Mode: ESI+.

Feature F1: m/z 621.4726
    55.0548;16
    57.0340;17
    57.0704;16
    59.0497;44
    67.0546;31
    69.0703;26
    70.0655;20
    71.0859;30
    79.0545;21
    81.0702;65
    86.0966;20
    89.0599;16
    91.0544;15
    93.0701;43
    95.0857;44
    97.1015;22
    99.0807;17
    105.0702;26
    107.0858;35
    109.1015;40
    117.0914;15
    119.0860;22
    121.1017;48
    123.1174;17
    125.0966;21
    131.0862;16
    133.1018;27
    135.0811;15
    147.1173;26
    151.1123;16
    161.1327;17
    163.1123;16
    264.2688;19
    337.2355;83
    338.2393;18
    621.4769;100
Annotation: Low-mass fragments fit 163.1123 C11H15O+, 161.1327 C12H17+, 151.1123 C10H15O+, 147.1173 C11H15+, 135.0811 C9H11O+, 133.1018 C10H13+, 131.0862 C10H11+, 125.0966 C8H13O+, 123.1174 C9H15+, 121.1017 C9H13+, 119.0860 C9H11+, 117.0914 C6H13O2+, 109.1015 C8H13+, 107.0858 C8H11+, 105.0702 C8H9+, 99.0807 C6H11O+, 97.1015 C7H13+, 95.0857 C7H11+, 93.0701 C7H9+, 91.0544 C7H7+, 89.0599 C4H9O2+, 86.0966 C5H12N+, 81.0702 C6H9+, 79.0545 C6H7+, 71.0859 C5H11+, 70.0655 C4H8N+, 69.0703 C5H9+, 67.0546 C5H7+, 59.0497 C3H7O+, 57.0704 C4H9+, 57.0340 C3H5O+, 55.0548 C4H7+. Possible markers: 91.0544 (benzyl or tropylium), 89.0599 (polyethylene glycol unit), 86.0966 (leucine or isoleucine immonium). Retention 5.7 min.

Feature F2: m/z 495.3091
    57.0341;3
    57.0704;7 "C4H9+"
    67.0547;5 "C5H7+"
    69.0704;10 "C5H9+"
    71.0858;2
    81.0701;11 "C6H9+"
    83.0857;8 "C6H11+"
    89.0599;7 "C4H9O2+"
    95.0858;13 "C7H11+"
    97.1014;7 "C7H13+"
    98.9844;59 "H4O4P+"
    107.0859;5 "C8H11+"
    109.1015;6 "C8H13+"
    121.1016;5 "C9H13+"
    123.1172;2
    135.1174;2
    155.0108;100 "C3H8O5P+"
    156.0140;2
    173.0217;22 "C3H10O6P+"
    229.0474;13 "C6H14O7P+"
Annotation: Likely formula C24H47O8P ([M+H]+, ion C24H48O8P+). Class: Glycerophospholipids. Retention 6.2 min.

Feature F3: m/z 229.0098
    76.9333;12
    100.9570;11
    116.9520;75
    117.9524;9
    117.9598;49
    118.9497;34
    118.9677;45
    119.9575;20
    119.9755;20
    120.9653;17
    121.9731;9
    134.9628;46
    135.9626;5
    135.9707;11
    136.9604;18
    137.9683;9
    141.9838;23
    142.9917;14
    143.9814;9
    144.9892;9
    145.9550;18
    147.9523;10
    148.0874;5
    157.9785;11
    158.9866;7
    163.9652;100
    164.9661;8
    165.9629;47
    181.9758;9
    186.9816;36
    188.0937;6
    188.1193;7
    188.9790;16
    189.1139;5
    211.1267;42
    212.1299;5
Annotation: Reads as inorganic or metal-containing ion. Retention 7.5 min.

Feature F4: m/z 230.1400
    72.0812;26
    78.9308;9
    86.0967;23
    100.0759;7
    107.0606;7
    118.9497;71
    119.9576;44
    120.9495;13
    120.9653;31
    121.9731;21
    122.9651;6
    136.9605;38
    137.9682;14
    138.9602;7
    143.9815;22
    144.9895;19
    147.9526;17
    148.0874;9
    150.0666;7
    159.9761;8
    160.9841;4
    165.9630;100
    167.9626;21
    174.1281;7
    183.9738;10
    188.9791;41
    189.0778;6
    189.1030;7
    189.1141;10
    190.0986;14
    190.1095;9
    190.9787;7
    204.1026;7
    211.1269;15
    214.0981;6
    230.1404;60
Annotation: Best ion formula, uncertain: C12H16N5+. The call may need more than this one scan. Much of the strong signal is not assigned to this ion. Retention 6.7 min.

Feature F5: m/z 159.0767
    55.0549;4 "C4H7+"
    57.0341;10 "C3H5O+"
    58.0657;10 "C3H8N+"
    59.0609;13 "C2H7N2+"
    60.0449;9 "C2H6NO+ (loss of C4H5NO2)"
    70.0655;28 "C4H8N+ (loss of C2H3NO3)"
    72.0448;38 "C3H6NO+ (loss of C3H5NO2)"
    72.0812;91 "C4H10N+ (loss of C2HNO3)"
    74.0605;10 "C3H8NO+ (loss of C3H3NO2)"
    75.0431;13
    75.0557;4 "C2H7N2O+ (loss of C4H4O2)"
    76.0509;68
    86.0604;12 "C4H8NO+ (loss of C2H3NO2)"
    86.0968;10
    87.0556;16 "C3H7N2O+ (loss of C3H4O2)"
    98.0603;10 "C5H8NO+ (loss of CH3NO2)"
    98.0716;8
    99.0557;13 "C4H7N2O+ (loss of C2H4O2)"
    99.0919;15
    100.0396;13 "C4H6NO2+ (loss of C2H5NO)"
    100.0508;9
    100.0760;100 "C5H10NO+ (loss of CHNO2)"
    101.0600;26 "C5H9O2+ (loss of CH2N2O)"
    102.0553;5 "C4H8NO2+ (loss of C2H3NO)"
    102.0917;13
    112.1124;9
    113.0714;18 "C5H9N2O+ (loss of CH2O2)"
    114.0554;23 "C5H8NO2+ (loss of CH3NO)"
    114.0919;17
    114.1280;5
    117.1028;5
    118.0616;100
    118.0866;29
    120.0563;21
    126.0671;7
    142.0869;32
Annotation: Likely formula C6H10N2O3 ([M+H]+, ion C6H11N2O3+). Retention 6.0 min.

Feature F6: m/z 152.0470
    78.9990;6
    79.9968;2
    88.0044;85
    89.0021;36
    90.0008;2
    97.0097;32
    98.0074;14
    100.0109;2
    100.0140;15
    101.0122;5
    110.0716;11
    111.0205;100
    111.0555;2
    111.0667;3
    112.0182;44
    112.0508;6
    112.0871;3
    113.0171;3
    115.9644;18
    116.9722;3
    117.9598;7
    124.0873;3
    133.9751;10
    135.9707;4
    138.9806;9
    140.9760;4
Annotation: Low-mass fragments fit 112.0508 C4H6N3O+. Retention 7.5 min.

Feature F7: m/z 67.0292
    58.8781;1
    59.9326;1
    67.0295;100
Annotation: Best ion formula, uncertain: C3H3N2+. May be an in-source fragment. Retention 7.6 min.

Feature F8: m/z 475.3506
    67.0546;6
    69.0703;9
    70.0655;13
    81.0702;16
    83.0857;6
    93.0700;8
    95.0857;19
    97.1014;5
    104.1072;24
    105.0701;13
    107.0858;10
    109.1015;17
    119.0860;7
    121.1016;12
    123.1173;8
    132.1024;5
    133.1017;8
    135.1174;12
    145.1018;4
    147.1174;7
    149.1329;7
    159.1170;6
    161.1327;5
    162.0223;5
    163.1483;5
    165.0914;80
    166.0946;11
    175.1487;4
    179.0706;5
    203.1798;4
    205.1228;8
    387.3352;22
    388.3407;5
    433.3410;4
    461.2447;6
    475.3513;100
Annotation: Low-mass fragments fit 163.1483 C12H19+, 161.1327 C12H17+, 159.1170 C12H15+, 149.1329 C11H17+, 147.1174 C11H15+, 145.1018 C11H13+, 135.1174 C10H15+, 133.1017 C10H13+, 132.1024 C6H14NO2+, 123.1173 C9H15+, 121.1016 C9H13+, 119.0860 C9H11+, 109.1015 C8H13+, 107.0858 C8H11+, 105.0701 C8H9+, 104.1072 C5H14NO+, 97.1014 C7H13+, 95.0857 C7H11+, 93.0700 C7H9+, 83.0857 C6H11+, 81.0702 C6H9+, 70.0655 C4H8N+, 69.0703 C5H9+, 67.0546 C5H7+. Possible markers: 104.1072 (choline), 70.0655 (proline immonium). Formula candidates: C23H47N4O6+ (score 0.21, explains 95%). Retention 5.5 min.

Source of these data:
Organism: Mus musculus
Instrument: Q-Exactive
Material: feces
Study: assorted dataset
